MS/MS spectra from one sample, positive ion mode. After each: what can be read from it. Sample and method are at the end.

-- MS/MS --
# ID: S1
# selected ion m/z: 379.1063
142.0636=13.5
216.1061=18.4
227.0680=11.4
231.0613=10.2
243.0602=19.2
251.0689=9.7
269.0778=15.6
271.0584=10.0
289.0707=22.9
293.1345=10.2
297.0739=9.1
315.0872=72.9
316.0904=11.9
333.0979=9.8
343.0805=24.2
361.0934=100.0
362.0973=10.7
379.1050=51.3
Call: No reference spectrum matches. Formula: undetermined. Mass differences fit H2O to 361.0934. Retention time: 0.9 min.

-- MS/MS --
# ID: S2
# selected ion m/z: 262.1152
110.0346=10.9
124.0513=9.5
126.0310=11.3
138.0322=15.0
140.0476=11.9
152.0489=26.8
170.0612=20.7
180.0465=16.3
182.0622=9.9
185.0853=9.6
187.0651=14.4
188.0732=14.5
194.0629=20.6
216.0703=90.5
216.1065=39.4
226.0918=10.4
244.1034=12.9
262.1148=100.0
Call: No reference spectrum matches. Formula: undetermined. Mass differences fit H2O to 244.1034. By mass alone: 110.0346 C4H4N3O+. Retention time: 0.4 min.

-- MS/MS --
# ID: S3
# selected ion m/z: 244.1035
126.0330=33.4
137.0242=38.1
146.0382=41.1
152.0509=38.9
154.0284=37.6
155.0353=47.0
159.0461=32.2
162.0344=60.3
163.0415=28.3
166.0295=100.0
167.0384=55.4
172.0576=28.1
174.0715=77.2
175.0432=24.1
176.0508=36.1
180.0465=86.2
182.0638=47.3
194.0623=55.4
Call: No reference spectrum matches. Formula: undetermined. Retention time: 0.6 min.

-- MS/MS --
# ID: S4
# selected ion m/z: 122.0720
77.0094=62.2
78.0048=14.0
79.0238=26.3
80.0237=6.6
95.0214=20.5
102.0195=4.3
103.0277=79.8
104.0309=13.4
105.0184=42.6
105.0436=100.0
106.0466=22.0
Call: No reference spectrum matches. Formula: undetermined. By mass alone: 80.0237 C3H2N3+. Retention time: 0.8 min.

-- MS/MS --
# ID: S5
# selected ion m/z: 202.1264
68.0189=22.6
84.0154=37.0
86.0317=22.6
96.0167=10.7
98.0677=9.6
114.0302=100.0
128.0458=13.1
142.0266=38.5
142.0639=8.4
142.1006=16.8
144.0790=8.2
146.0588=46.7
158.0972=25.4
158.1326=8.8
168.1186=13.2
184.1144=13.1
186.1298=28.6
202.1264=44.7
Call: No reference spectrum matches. Formula: undetermined. Mass differences fit H2O to 184.1144. Retention time: 0.6 min.

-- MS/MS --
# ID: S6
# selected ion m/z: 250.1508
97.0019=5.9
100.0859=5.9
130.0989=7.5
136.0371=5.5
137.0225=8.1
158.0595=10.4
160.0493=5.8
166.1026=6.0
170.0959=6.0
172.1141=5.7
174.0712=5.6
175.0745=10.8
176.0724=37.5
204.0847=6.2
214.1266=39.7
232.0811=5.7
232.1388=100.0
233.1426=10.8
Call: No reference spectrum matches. Formula: undetermined. Mass differences fit H2O to 232.1388. Retention time: 0.6 min.

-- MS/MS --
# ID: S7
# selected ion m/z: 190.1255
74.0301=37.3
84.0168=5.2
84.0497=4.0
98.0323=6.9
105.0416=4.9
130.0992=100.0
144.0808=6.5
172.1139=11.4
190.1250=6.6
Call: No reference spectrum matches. Formula: undetermined. Mass differences fit H2O to 172.1139. Retention time: 0.7 min.

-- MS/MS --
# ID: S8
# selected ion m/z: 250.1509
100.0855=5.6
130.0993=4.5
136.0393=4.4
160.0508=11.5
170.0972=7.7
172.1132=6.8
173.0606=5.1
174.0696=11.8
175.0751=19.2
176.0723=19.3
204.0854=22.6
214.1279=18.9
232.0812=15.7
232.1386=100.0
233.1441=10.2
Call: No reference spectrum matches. Formula: undetermined. Mass differences fit H2O to 232.1386. Retention time: 0.5 min.

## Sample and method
Organism or sample type: Bjerkandera adusta
MS platform: impact HD
Sample: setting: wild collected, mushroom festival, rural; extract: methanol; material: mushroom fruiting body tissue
Data set: Mount Pisgah Mushrooms 2019 Samples
